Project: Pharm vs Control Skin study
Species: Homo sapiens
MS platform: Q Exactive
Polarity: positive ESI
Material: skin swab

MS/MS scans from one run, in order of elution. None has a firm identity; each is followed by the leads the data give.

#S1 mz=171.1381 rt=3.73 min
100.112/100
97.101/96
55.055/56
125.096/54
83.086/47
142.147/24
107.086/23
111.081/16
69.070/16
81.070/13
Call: The ion is C10H19O2+. (p = 1.00).
Peak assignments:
  55.055 = C4H7+
  69.070 = C5H9+
  81.070 = C6H9+ (loss of C4H10O2)
  83.086 = C6H11+ (loss of C4H8O2)
  97.101 = C7H13+ (loss of C3H6O2)
  107.086 = C8H11+ (loss of C2H8O2)
  111.081 = C7H11O+ (loss of C3H8O)
  125.096 = C8H13O+ (loss of C2H6O)

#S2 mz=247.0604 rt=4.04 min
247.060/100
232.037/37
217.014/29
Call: [M+H]+ of C13H10O5, probably Isopimpinellin, COc1c2ccoc2c(OC)c2oc(=O)ccc12. Likely class: Coumarins and derivatives. (p = 0.73).
Ranked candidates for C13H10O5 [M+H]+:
  Isopimpinellin, COc1c2ccoc2c(OC)c2oc(=O)ccc12 73%
  3,4-dimethoxyfuro[3,2-g]chromen-7-one, COc1coc2cc3oc(=O)ccc3c(OC)c12 3%
  4,9-dimethoxyfuro[3,2-g]chromen-5-one, COc1c2occc2c(OC)c2c(=O)ccoc12 3%
  not listed 21%
Peak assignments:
  232.037 = C12H8O5+•
  247.060 = precursor

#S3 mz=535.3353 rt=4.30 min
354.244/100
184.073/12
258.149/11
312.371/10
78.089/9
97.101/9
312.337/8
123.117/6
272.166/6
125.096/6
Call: Low-mass fragments fit 125.096 C8H13O+, 123.117 C9H15+, 97.101 C7H13+. No confident formula. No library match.

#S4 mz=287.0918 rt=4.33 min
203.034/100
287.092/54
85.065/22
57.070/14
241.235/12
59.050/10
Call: [M+H]+ of C16H14O5, probably Oxypeucedanin, CC1(C)OC1COc1c2ccoc2cc2oc(=O)ccc12. Likely class: Coumarins and derivatives. (p = 0.82).
Ranked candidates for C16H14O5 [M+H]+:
  Oxypeucedanin, CC1(C)OC1COc1c2ccoc2cc2oc(=O)ccc12 82%
  Pabulenol, C=C(C)C(O)COc1c2ccoc2cc2oc(=O)ccc12 3%
  not listed 15%
Peak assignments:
  57.070 = C4H9+
  59.050 = C3H7O+
  85.065 = C5H9O+ from *CC1OC1(C)C
  203.034 = C11H7O4+ from *Oc1c2ccoc2cc2oc(=O)ccc12
  287.092 = precursor

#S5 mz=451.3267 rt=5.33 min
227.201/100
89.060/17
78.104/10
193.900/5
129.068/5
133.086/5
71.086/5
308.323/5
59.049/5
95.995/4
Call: Tentative formulas, best first: C23H47O8+ (score 0.78, explains 63%). Top candidate: [M+H]+ of C23H46O8. Assuming C23H47O8+: fragments: 227.201 C14H27O2+, 133.086 C6H13O3+, 89.060 C4H9O2+, 71.086 C5H11+, 59.049 C3H7O+. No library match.

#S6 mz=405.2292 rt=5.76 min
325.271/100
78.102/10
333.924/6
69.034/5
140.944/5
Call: [M+Na]+ of C18H38O6S; a weak lead is 2-(2-tetradecoxyethoxy)ethyl hydrogen sulfate, CCCCCCCCCCCCCCOCCOCCOS(=O)(=O)O or something close to it. Likely class: Organic sulfuric acids and derivatives. This ion alone may not settle the call. (p = 0.60).
Peak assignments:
  69.034 = C4H5O+
  325.271 = C18H38NaO3+ (loss of SO3)

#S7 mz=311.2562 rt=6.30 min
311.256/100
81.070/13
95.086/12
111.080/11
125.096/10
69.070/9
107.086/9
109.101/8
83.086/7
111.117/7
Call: C17H36NaO3+; most likely C17H36O3 as [M+Na]+. No structure assigned. This ion alone may not settle the call. (p = 0.87).
Peak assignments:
  69.070 = C5H9+
  81.070 = C6H9+
  83.086 = C6H11+
  95.086 = C7H11+
  107.086 = C8H11+
  109.101 = C8H13+
  111.080 = C7H11O+
  111.117 = C8H15+
  125.096 = C8H13O+
  311.256 = precursor
